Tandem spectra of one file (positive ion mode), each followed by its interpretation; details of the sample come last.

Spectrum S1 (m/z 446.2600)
86.0965 100% = C5H12N+ | 70.0654 24% = C4H8N+ | 201.1232 19% = C9H17N2O3+ | 72.0810 17% = C4H10N+ | 171.1127 12% = C8H15N2O2+ | 219.1341 11% = C9H19N2O4+ | 132.1018 10% = C6H14NO2+ | 143.1178 10% = C7H15N2O+ | 315.1652 9% = C13H23N4O5+ | 173.1283 8% = C8H17N2O2+ | 229.1545 7% = C11H21N2O3+ | 229.1185 7% = C10H17N2O4+ | 228.1343 7% = C10H18N3O3+ | 258.1446 7% = C11H20N3O4+
Assignment: Best ion formula, uncertain: C19H36N5O7+. Observed at 1.7 min.

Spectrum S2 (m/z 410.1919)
201.1232 100% = C9H17N2O3+ | 86.0964 39% = C5H12N+ | 70.0654 17% = C4H8N+ | 136.0757 15% = C8H10NO+ | 182.0811 14% = C9H12NO3+ | 229.1181 13% = C10H17N2O4+ | 156.1019 11% = C8H14NO2+ | 141.1022 9% = C7H13N2O+ | 165.0546 8% = C9H9O3+ | 215.1389 7% = C10H19N2O3+ | 72.0810 7% = C4H10N+ | 183.1127 7% = C9H15N2O2+ | 202.1267 5% | 88.0393 5% = C3H6NO2+
Assignment: [M+H]+ of C19H27N3O7; a weak lead is Asp-Ile-Tyr, CCC(C)C(NC(=O)C(N)CC(=O)O)C(=O)NC(Cc1ccc(O)cc1)C(=O)O or something close to it. Observed at 1.6 min.
Candidates for C19H27N3O7 [M+H]+, with the chance of each: Asp-Ile-Tyr, CCC(C)C(NC(=O)C(N)CC(=O)O)C(=O)NC(Cc1ccc(O)cc1)C(=O)O 0.32 | Asp-Leu-Tyr, CC(C)CC(NC(=O)C(N)CC(=O)O)C(=O)NC(Cc1ccc(O)cc1)C(=O)O 0.08 | none of these 0.60

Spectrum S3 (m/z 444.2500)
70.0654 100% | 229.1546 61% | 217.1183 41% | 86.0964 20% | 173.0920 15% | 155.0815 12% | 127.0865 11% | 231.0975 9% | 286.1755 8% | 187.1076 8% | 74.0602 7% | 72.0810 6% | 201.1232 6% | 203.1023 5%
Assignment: Low-mass fragments fit 173.0920 C7H13N2O3+, 155.0815 C7H11N2O2+, 127.0865 C6H11N2O+, 86.0964 C5H12N+, 74.0602 C3H8NO+, 72.0810 C4H10N+, 70.0654 C4H8N+. Often a marker: 86.0964 (leucine or isoleucine immonium), 70.0654 (proline immonium); isomers are possible. Candidate ion formulas, none certain: C24H34N3O5+ 0.24; C21H38N3O5S+ 0.09. Observed at 1.4 min.

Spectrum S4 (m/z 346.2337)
86.0964 100% = C5H12N+ | 72.0810 67% = C4H10N+ | 199.1803 33% = C11H23N2O+ | 229.1182 25% = C10H17N2O4+ | 201.1232 21% = C9H17N2O3+ | 143.1178 15% = C7H15N2O+ | 175.1076 14% = C7H15N2O3+ | 227.1754 12% = C12H23N2O2+ | 70.0654 7% = C4H8N+ | 183.1127 7% = C9H15N2O2+ | 171.1127 7% = C8H15N2O2+ | 102.0549 6% = C4H8NO2+ | 215.1391 5% = C10H19N2O3+ | 118.0861 4%
Assignment: [M+H]+ of C16H31N3O5; a weak lead is Leu-Thr-Ile, CCC(C)C(NC(=O)C(NC(=O)C(N)CC(C)C)C(C)O)C(=O)O or something close to it. Class: Polypeptides. Observed at 1.4 min.

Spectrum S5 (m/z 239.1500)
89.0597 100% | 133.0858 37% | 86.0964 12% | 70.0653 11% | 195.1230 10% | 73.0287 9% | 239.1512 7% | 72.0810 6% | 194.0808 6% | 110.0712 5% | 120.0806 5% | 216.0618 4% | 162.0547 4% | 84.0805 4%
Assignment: Low-mass fragments fit 133.0858 C6H13O3+, 89.0597 C4H9O2+, 86.0964 C5H12N+, 72.0810 C4H10N+, 70.0653 C4H8N+. Often a marker: 133.0858 (polyethylene glycol unit), 89.0597 (polyethylene glycol unit); isomers are possible. Observed at 1.5 min.

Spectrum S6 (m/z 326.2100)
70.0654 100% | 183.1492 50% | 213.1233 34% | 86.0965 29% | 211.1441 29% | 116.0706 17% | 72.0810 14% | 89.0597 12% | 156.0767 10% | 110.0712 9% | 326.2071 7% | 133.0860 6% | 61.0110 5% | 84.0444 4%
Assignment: Low-mass fragments fit 133.0860 C6H13O3+, 116.0706 C5H10NO2+, 110.0712 C5H8N3+, 89.0597 C4H9O2+, 86.0965 C5H12N+, 72.0810 C4H10N+, 70.0654 C4H8N+. Often a marker: 86.0965 (leucine or isoleucine immonium), 70.0654 (proline immonium); isomers are possible. Candidate ion formulas, none certain: C13H32N3O4S+ 0.19. Observed at 1.4 min.

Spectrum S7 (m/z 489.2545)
86.0964 100% = C5H12N+ | 147.0763 53% = C5H11N2O3+ | 201.1232 44% = C9H17N2O3+ | 229.1181 39% = C10H17N2O4+ | 130.0498 22% = C5H8NO3+ | 260.1600 22% = C11H22N3O4+ | 70.0653 21% = C4H8N+ | 72.0810 19% = C4H10N+ | 243.1335 15% = C11H19N2O4+ | 215.1390 11% = C10H19N2O3+ | 183.1127 10% = C9H15N2O2+ | 84.0444 7% = C4H6NO+ | 87.0997 7% | 202.1266 7%
Assignment: The ion is C21H37N4O9+. A better scan would help confirm this. Observed at 1.6 min.

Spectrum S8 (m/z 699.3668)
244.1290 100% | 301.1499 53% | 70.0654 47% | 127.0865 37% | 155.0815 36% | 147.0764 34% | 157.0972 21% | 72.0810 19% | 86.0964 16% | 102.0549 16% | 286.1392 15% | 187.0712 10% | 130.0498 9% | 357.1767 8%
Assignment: Low-mass fragments fit 157.0972 C7H13N2O2+, 155.0815 C7H11N2O2+, 147.0764 C5H11N2O3+, 130.0498 C5H8NO3+, 127.0865 C6H11N2O+, 102.0549 C4H8NO2+, 86.0964 C5H12N+, 72.0810 C4H10N+, 70.0654 C4H8N+. Often a marker: 86.0964 (leucine or isoleucine immonium), 70.0654 (proline immonium); isomers are possible. Observed at 1.6 min.

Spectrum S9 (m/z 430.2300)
70.0654 100% = C4H8N+ | 229.1546 77% = C11H21N2O3+ | 86.0964 15% = C5H12N+ | 217.1183 13% = C9H17N2O4+ | 155.0815 11% = C7H11N2O2+ | 187.1076 10% = C8H15N2O3+ | 72.0810 9% = C4H10N+ | 127.0865 9% = C6H11N2O+ | 230.1579 8% | 286.1754 8% = C13H24N3O4+ | 145.0607 4% = C5H9N2O3+ | 71.0686 4% | 203.1024 3% | 173.0919 3%
Assignment: Likely formula C18H31N5O7 ([M+H]+, ion C18H32N5O7+). Observed at 1.5 min.

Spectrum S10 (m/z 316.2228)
72.0810 100% = C4H10N+ | 171.1490 67% = C9H19N2O+ | 199.1439 32% = C10H19N2O2+ | 86.0964 28% = C5H12N+ | 70.0653 16% = C4H8N+ | 116.0705 14% = C5H10NO2+ | 102.0913 11% = C5H12NO+ | 173.1283 8% = C8H17N2O2+ | 217.1547 8% = C10H21N2O3+ | 199.1804 7% = C11H23N2O+ | 84.0808 4% | 84.0444 4% | 55.0547 3% | 118.0862 3%
Assignment: [M+H]+ of C15H29N3O4; probably CC(C)C(N)C(=O)NC(C(=O)NC(C(=O)O)C(C)C)C(C)C or a near isomer. Class: Polypeptides. Observed at 1.5 min.
Candidates for C15H29N3O4 [M+H]+, with the chance of each: CC(C)C(N)C(=O)NC(C(=O)NC(C(=O)O)C(C)C)C(C)C 0.70 | none of these 0.30

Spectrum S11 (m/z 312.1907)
312.1909 100% = C15H26N3O4+ precursor | 70.0654 57% = C4H8N+ | 215.1390 48% = C10H19N2O3+ | 137.0457 37% | 96.0807 33% = C6H10N+ | 169.1334 24% = C9H17N2O+ | 221.1647 21% = C13H21N2O+ | 266.1858 21% = C14H24N3O2+ | 86.0964 15% = C5H12N+ | 103.0541 14% = C8H7+ | 131.0490 12% = C9H7O+ | 110.0711 12% = C5H8N3+ | 153.1021 11% = C8H13N2O+ | 248.1754 9% = C14H22N3O+
Assignment: Likely formula C15H25N3O4 ([M+H]+, ion C15H26N3O4+). Observed at 1.5 min.
Candidates for C15H25N3O4 [M+H]+, with the chance of each: Pro-Pro-Val, CC(C)C(NC(=O)C1CCCN1C(=O)C1CCCN1)C(=O)O 0.09 | Pro-Val-Pro, CC(C)C(NC(=O)C1CCCN1)C(=O)N1CCCC1C(=O)O 0.08 | none of these 0.83

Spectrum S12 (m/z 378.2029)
136.0756 100% = C8H10NO+ | 116.0705 96% = C5H10NO2+ | 235.1439 56% = C13H19N2O2+ | 72.0810 44% = C4H10N+ | 70.0653 29% = C4H8N+ | 263.1385 16% = C14H19N2O3+ | 279.1332 7% = C14H19N2O4+ | 86.0965 6% = C5H12N+ | 230.1132 4% | 137.0790 3% | 236.1470 3% | 120.0807 3% | 110.0712 2% | 117.0741 2%
Assignment: [M+H]+ of C19H27N3O5; a weak lead is Tyr-Val-Pro, CC(C)C(NC(=O)C(N)Cc1ccc(O)cc1)C(=O)N1CCCC1C(=O)O or something close to it. Observed at 1.4 min.
Candidates for C19H27N3O5 [M+H]+, with the chance of each: Val-Tyr-Pro, CC(C)C(N)C(=O)NC(Cc1ccc(O)cc1)C(=O)N1CCCC1C(=O)O 0.27 | Tyr-Val-Pro, CC(C)C(NC(=O)C(N)Cc1ccc(O)cc1)C(=O)N1CCCC1C(=O)O 0.20 | none of these 0.53

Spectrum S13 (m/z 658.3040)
70.0654 100% = C4H8N+ | 416.1774 72% | 213.0868 46% = C9H13N2O4+ | 270.1077 22% = C11H16N3O5+ | 185.0921 21% = C8H13N2O3+ | 204.0977 17% = C7H14N3O4+ | 147.0763 17% = C5H11N2O3+ | 398.1664 15% | 215.1391 13% = C10H19N2O3+ | 86.0965 11% = C5H12N+ | 187.0711 9% = C7H11N2O4+ | 130.0498 9% = C5H8NO3+ | 197.1283 6% = C10H17N2O2+ | 319.1249 6%
Assignment: [M+H]+ of C27H43N7O12; a weak lead is CC(C)CC(NC(=O)C(N)CCC(=O)O)C(=O)N1CCCC1C(=O)NC(CC(=O)O)C(=O)NCC(=O)NC(CCC(N)=O)C(=O)O or something close to it. Observed at 1.3 min.
Candidates for C27H43N7O12 [M+H]+, with the chance of each: CC(C)CC(NC(=O)C(N)CCC(=O)O)C(=O)N1CCCC1C(=O)NC(CC(=O)O)C(=O)NCC(=O)NC(CCC(N)=O)C(=O)O 0.38 | CCC(C)C(NC(=O)C(N)CCC(=O)O)C(=O)N1CCCC1C(=O)NC(CC(=O)O)C(=O)NCC(=O)NC(CCC(N)=O)C(=O)O (in silico) 0.07 | none of these 0.55

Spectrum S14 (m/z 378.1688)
201.1233 100% = C9H17N2O3+ | 86.0965 53% = C5H12N+ | 150.0583 18% = C5H12NO2S+ | 70.0654 14% = C4H8N+ | 229.1182 12% = C10H17N2O4+ | 188.0705 11% = C11H10NO2+ | 156.1019 11% = C8H14NO2+ | 141.1022 9% = C7H13N2O+ | 104.0527 9% = C4H10NS+ | 183.1127 7% = C9H15N2O2+ | 88.0393 7% = C3H6NO2+ | 159.0916 6% = C10H11N2+ | 133.0318 6% = C5H9O2S+ | 202.1266 5%
Assignment: Likely formula C15H27N3O6S ([M+H]+, ion C15H28N3O6S+). Observed at 1.7 min.
Candidates for C15H27N3O6S [M+H]+, with the chance of each: Ile-Asp-Met, CCC(C)C(N)C(=O)NC(CC(=O)O)C(=O)NC(CCSC)C(=O)O 0.07 | Leu-Asp-Met, CSCCC(NC(=O)C(CC(=O)O)NC(=O)C(N)CC(C)C)C(=O)O 0.04 | none of these 0.89

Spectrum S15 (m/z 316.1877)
86.0964 100% = C5H12N+ | 70.0653 43% = C4H8N+ | 116.0705 43% = C5H10NO2+ | 199.1803 28% = C11H23N2O+ | 173.1283 24% = C8H17N2O2+ | 157.0971 15% = C7H13N2O2+ | 199.1442 11% = C10H19N2O2+ | 185.0920 9% = C8H13N2O3+ | 229.1544 9% = C11H21N2O3+ | 72.0810 9% = C4H10N+ | 169.1335 8% = C9H17N2O+ | 227.1755 8% = C12H23N2O2+ | 84.0445 7% = C4H6NO+ | 201.1232 7% = C9H17N2O3+
Assignment: [M+H]+ of C14H25N3O5; a weak lead is Ser-Leu-Pro, CC(C)CC(NC(=O)C(N)CO)C(=O)N1CCCC1C(=O)O or something close to it. Observed at 1.3 min.
Candidates for C14H25N3O5 [M+H]+, with the chance of each: Ser-Ile-Pro, CCC(C)C(NC(=O)C(N)CO)C(=O)N1CCCC1C(=O)O 0.17 | Ser-Leu-Pro, CC(C)CC(NC(=O)C(N)CO)C(=O)N1CCCC1C(=O)O 0.05 | Ile-Ser-Pro, CCC(C)C(N)C(=O)NC(CO)C(=O)N1CCCC1C(=O)O 0.05 | none of these 0.73

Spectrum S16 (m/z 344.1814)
116.0705 100% = C5H10NO2+ | 70.0654 86% = C4H8N+ | 201.1232 44% = C9H17N2O3+ | 86.0964 40% = C5H12N+ | 229.1544 32% = C11H21N2O3+ | 185.0919 14% = C8H13N2O3+ | 72.0809 12% = C4H10N+ | 213.0868 8% = C9H13N2O4+ | 200.1392 6% = C9H18N3O2+ | 230.1579 6% | 120.0655 6% = C4H10NO3+ | 229.1199 6% | 183.1126 5% = C9H15N2O2+ | 143.1178 5% = C7H15N2O+
Assignment: Likely formula C15H25N3O6 ([M+H]+, ion C15H26N3O6+). A better scan would help confirm this. Observed at 1.5 min.
Candidates for C15H25N3O6 [M+H]+, with the chance of each: Asp-Ile-Pro, CCC(C)C(NC(=O)C(N)CC(=O)O)C(=O)N1CCCC1C(=O)O 0.41 | Asp-Leu-Pro, CC(C)CC(NC(=O)C(N)CC(=O)O)C(=O)N1CCCC1C(=O)O 0.03 | none of these 0.56

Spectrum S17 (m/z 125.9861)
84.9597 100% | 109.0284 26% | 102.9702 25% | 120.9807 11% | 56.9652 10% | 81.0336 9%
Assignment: Reads as calcium adduct ion (CaC3H4NO2+). Observed at 1.6 min.

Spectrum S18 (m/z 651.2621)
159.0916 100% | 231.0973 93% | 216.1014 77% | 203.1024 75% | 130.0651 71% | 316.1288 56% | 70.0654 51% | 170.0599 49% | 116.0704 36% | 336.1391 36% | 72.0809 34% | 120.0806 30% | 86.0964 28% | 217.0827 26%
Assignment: Low-mass fragments fit 159.0916 C10H11N2+, 130.0651 C9H8N+, 120.0806 C8H10N+, 116.0704 C5H10NO2+, 86.0964 C5H12N+, 72.0809 C4H10N+, 70.0654 C4H8N+. Often a marker: 159.0916 (tryptophan immonium), 130.0651 (indole methylene), 120.0806 (phenylalanine immonium); isomers are possible. Observed at 1.5 min.

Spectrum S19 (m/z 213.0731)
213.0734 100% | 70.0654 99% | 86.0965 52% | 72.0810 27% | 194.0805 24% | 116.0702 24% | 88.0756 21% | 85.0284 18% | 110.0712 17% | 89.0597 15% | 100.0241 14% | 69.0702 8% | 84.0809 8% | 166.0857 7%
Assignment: Low-mass fragments fit 110.0712 C5H8N3+, 89.0597 C4H9O2+, 85.0284 C4H5O2+, 70.0654 C4H8N+, 69.0702 C5H9+. Often a marker: 110.0712 (histidine immonium), 89.0597 (polyethylene glycol unit), 70.0654 (proline immonium); isomers are possible. Candidate ion formulas, none certain: C6H17N2O2S2+ 0.24. Observed at 1.3 min.

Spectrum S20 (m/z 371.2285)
70.0654 100% = C4H8N+ | 187.1077 78% = C8H15N2O3+ | 215.1391 40% = C10H19N2O3+ | 89.0597 28% | 86.0964 27% = C5H12N+ | 72.0810 22% = C4H10N+ | 133.0858 17% | 155.0815 14% = C7H11N2O2+ | 229.1544 13% = C11H21N2O3+ | 157.1335 10% = C8H17N2O+ | 127.0864 9% = C6H11N2O+ | 272.1591 8% = C12H22N3O4+ | 110.0712 6% = C5H8N3+ | 73.0286 5% = C3H5O2+
Assignment: Best ion formula, uncertain: C17H31N4O5+. Observed at 1.4 min.

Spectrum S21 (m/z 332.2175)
173.1284 100% = C8H17N2O2+ | 86.0964 74% = C5H12N+ | 187.1440 74% = C9H19N2O2+ | 70.0654 35% = C4H8N+ | 201.1232 31% = C9H17N2O3+ | 72.0810 25% = C4H10N+ | 101.0709 25% = C4H9N2O+ | 143.1178 17% = C7H15N2O+ | 215.1390 16% = C10H19N2O3+ | 188.0703 14% | 74.0602 13% = C3H8NO+ | 157.0760 12% = C10H9N2+ | 287.1386 11% | 160.0756 10% = C10H10NO+
Assignment: Likely formula C15H29N3O5 ([M+H]+, ion C15H30N3O5+). Observed at 1.6 min.
Candidates for C15H29N3O5 [M+H]+, with the chance of each: Thr-Val-Leu, CC(C)CC(NC(=O)C(NC(=O)C(N)C(C)O)C(C)C)C(=O)O 0.20 | Thr-Val-Ile, CCC(C)C(NC(=O)C(NC(=O)C(N)C(C)O)C(C)C)C(=O)O 0.14 | none of these 0.66

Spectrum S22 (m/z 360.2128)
86.0964 100% = C5H12N+ | 118.0861 98% = C5H12NO2+ | 215.1390 96% = C10H19N2O3+ | 197.1283 76% = C10H17N2O2+ | 72.0810 75% = C4H10N+ | 129.0657 32% = C5H9N2O2+ | 84.0444 21% = C4H6NO+ | 102.0549 21% = C4H8NO2+ | 243.1336 16% = C11H19N2O4+ | 225.1232 14% = C11H17N2O3+ | 70.0653 12% = C4H8N+ | 170.1175 11% = C9H16NO2+ | 116.0705 6% = C5H10NO2+ | 216.1422 5%
Assignment: [M+H]+ of C16H29N3O6; a weak lead is Glu-Ile-Val, CCC(C)C(NC(=O)C(N)CCC(=O)O)C(=O)NC(C(=O)O)C(C)C or something close to it. Observed at 1.5 min.
Candidates for C16H29N3O6 [M+H]+, with the chance of each: Glu-Ile-Val, CCC(C)C(NC(=O)C(N)CCC(=O)O)C(=O)NC(C(=O)O)C(C)C 0.34 | Glu-Leu-Val, CC(C)CC(NC(=O)C(N)CCC(=O)O)C(=O)NC(C(=O)O)C(C)C 0.09 | none of these 0.57

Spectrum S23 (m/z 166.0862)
120.0807 100% = C8H10N+ phenylalanine immonium | 84.9597 34% | 102.9702 9% | 120.9807 4% | 166.0861 4% = C9H12NO2+ precursor | 121.0841 4% | 131.0491 3% | 103.0540 3% | 143.9966 2% | 107.0491 2%
Assignment: Likely Phenylalanine, NC(Cc1ccccc1)C(=O)O (C9H11NO2, [M+H]+). Observed at 1.4 min.
Candidates for C9H11NO2 [M+H]+, with the chance of each: Phenylalanine, NC(Cc1ccccc1)C(=O)O 0.83 | none of these 0.17

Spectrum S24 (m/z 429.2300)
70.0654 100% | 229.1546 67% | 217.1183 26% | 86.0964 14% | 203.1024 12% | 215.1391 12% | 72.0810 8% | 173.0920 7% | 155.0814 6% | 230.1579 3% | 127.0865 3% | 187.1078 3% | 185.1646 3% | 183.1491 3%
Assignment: Low-mass fragments fit 173.0920 C7H13N2O3+, 155.0814 C7H11N2O2+, 86.0964 C5H12N+, 72.0810 C4H10N+, 70.0654 C4H8N+. Often a marker: 70.0654 (proline immonium); isomers are possible. Observed at 1.6 min.

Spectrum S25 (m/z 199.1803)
199.1803 100% = C11H23N2O+ precursor | 100.0756 72% = C5H10NO+ | 100.1120 58% = C6H14N+ | 86.0965 15% = C5H12N+ | 74.0966 10% = C4H12N+ | 128.9507 10% | 146.9613 7% | 154.0419 6% | 70.0654 5% = C4H8N+ | 72.0810 3% = C4H10N+ | 153.9560 3% | 135.9451 3% | 176.9811 3% | 139.0387 3%
Assignment: Likely formula C11H22N2O ([M+H]+, ion C11H23N2O+). A better scan would help confirm this. Observed at 1.3 min.
Candidates for C11H22N2O [M+H]+, with the chance of each: 3-cyclohexyl-1,1-diethylurea, CCN(CC)C(=O)NC1CCCCC1 0.23 | 3-(cyclopentylmethyl)-1,1-diethylurea, CCN(CC)C(=O)NCC1CCCC1 0.03 | none of these 0.74

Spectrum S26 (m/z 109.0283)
81.0336 100% = C5H5O+ | 87.0041 93% | 53.0391 35% = C4H5+ | 109.0284 34% = C6H5O2+ precursor | 96.0093 14% | 86.0065 10% | 105.0033 10% | 81.0700 8% | 56.9653 8% | 67.0545 8% | 79.0545 7% | 77.9988 7% | 100.0242 6% | 79.0180 4% = C5H3O+
Assignment: The ion is C6H5O2+. Observed at 1.3 min.
Candidates, with the chance of each: 5-Hydroxymethyl-2-furancarboxaldehyde, O=Cc1ccc(CO)o1 as [M+H-H2O]+ 0.30 | 1,4-benzoquinone, O=C1C=CC(=O)C=C1 as [M+H]+ 0.10 | 1,2-Benzoquinone, O=C1C=CC=CC1=O as [M+H]+ 0.06 | none of these 0.54

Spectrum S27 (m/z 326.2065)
70.0654 100% = C4H8N+ | 183.1492 78% = C10H19N2O+ | 211.1441 38% = C11H19N2O2+ | 116.0705 29% = C5H10NO2+ | 86.0965 14% = C5H12N+ | 326.2072 12% = C16H28N3O4+ precursor | 229.1545 9% = C11H21N2O3+ | 96.0807 5% = C6H10N+ | 110.0712 5% = C5H8N3+ | 72.0810 4% = C4H10N+ | 156.0768 4% | 184.1526 3% | 89.0597 3% | 167.1180 3%
Assignment: [M+H]+ of C16H27N3O4; a weak lead is Pro-Ile-Pro, CCC(C)C(NC(=O)C1CCCN1)C(=O)N1CCCC1C(=O)O or something close to it. Observed at 1.6 min.
Candidates for C16H27N3O4 [M+H]+, with the chance of each: Pro-Ile-Pro, CCC(C)C(NC(=O)C1CCCN1)C(=O)N1CCCC1C(=O)O 0.39 | Pro-Leu-Pro, CC(C)CC(NC(=O)C1CCCN1)C(=O)N1CCCC1C(=O)O 0.07 | Ile-Pro-Pro, CCC(C)C(N)C(=O)N1CCCC1C(=O)N1CCCC1C(=O)O 0.04 | none of these 0.50

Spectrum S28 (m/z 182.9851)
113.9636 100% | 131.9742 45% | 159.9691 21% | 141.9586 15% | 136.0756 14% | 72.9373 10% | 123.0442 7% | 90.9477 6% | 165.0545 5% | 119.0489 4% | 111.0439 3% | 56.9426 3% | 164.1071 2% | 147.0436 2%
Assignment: Likely inorganic or metal-containing ion. Observed at 1.3 min.

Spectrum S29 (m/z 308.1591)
149.0710 100% = C8H9N2O+ | 308.1595 40% = C13H23N3NaO4+ precursor | 177.0659 18% | 70.0654 14% = C4H8N+ | 86.0965 13% = C5H12N+ | 72.0810 5% = C4H10N+ | 195.0753 5% | 120.0806 4% | 110.0711 3% | 84.0808 3% | 150.0746 3% | 84.0445 3% | 88.0393 2% | 129.1023 2%
Assignment: Best ion formula, uncertain: C13H23N3NaO4+. This ion alone may not settle the call. Observed at 1.4 min.

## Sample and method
Source given for the study: environmental samples
Instrument: Q Exactive
Preparation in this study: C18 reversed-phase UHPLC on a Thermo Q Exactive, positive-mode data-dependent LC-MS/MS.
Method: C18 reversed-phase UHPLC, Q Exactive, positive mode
Dataset: EMP 500 Metabolomics
Accession: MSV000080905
